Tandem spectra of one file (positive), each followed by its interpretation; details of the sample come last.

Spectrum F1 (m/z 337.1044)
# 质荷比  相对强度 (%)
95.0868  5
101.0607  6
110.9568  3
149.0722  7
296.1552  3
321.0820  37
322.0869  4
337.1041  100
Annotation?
Composition C18H18NaO5+; not identified further. Another ion of the same compound would help confirm this. Elutes at 242 s.

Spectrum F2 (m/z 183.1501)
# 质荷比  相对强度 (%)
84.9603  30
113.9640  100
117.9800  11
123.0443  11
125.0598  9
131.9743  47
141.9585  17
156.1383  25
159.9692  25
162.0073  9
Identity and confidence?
Small ions: 156.1383 C9H18NO+. Elutes at 240 s.

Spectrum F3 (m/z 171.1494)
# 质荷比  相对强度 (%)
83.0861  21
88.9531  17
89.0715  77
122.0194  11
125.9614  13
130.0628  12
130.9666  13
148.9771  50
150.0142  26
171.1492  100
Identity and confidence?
Likely formula C9H18N2O ([M+H]+, ion C9H19N2O+). Elutes at 240 s.

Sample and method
Listed for the study as a whole: Homo sapiens, environmental samples
Mass spectrometer: Orbitrap (Q-Exactive)
Study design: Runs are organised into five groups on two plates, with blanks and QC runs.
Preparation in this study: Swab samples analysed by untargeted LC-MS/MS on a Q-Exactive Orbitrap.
Material: swab
